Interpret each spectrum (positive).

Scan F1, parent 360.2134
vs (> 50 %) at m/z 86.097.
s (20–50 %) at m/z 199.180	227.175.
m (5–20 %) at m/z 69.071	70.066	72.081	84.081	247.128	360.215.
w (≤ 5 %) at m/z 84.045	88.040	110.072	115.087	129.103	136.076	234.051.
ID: No confident formula. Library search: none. RT 1.6 min.

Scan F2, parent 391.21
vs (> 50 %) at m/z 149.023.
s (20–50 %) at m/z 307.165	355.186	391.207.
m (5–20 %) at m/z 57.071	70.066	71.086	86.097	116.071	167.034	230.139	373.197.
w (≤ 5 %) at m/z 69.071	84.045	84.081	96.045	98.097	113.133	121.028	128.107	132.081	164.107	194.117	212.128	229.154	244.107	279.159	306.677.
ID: No confident formula. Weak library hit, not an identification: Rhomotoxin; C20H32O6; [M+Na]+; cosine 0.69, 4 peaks. RT 1.6 min.

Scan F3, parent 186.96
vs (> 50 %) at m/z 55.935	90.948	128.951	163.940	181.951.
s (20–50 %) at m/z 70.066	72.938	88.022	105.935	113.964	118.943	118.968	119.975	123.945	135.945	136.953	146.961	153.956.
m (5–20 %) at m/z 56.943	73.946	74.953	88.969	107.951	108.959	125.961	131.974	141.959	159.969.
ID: Likely inorganic or metal-containing ion. RT 1.6 min.

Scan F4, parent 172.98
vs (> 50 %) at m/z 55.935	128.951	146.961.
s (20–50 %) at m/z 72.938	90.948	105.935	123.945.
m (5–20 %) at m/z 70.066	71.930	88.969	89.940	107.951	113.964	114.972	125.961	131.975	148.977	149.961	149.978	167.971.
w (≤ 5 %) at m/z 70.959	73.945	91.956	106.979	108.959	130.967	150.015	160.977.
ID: Likely inorganic or metal-containing ion. RT 1.6 min.

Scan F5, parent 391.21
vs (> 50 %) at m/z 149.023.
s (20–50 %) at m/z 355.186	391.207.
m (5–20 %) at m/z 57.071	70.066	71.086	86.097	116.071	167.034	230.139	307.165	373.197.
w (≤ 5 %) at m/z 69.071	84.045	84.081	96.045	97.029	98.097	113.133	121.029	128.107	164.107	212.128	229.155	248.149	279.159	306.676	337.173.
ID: No confident formula. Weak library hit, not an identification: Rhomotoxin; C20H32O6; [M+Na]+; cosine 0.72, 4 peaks. RT 1.6 min.

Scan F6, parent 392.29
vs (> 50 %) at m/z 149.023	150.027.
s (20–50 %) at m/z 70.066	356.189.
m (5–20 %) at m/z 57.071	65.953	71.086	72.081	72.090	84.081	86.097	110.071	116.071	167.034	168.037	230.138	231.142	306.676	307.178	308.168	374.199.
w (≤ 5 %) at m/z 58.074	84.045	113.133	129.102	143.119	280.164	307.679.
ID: No confident formula. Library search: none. RT 1.6 min.

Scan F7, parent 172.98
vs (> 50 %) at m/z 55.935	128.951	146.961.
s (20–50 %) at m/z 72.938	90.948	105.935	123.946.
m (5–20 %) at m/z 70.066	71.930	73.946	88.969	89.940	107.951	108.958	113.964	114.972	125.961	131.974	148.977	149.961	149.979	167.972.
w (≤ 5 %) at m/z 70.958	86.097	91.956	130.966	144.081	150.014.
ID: Likely inorganic or metal-containing ion. RT 1.6 min.

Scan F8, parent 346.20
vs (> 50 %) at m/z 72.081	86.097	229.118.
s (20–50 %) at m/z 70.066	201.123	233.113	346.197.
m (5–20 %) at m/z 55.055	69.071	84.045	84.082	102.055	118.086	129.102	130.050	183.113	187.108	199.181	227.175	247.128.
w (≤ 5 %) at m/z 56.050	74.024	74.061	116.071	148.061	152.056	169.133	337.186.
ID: No confident formula. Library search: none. RT 1.6 min.

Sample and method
Mass spectrometer: Q Exactive Plus
Preparation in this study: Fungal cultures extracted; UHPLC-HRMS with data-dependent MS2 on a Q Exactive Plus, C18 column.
Run type: medium control
Method: UHPLC-HRMS ddMS2 C18 Q Exactive Plus
Title: environmental fungi dataset 01
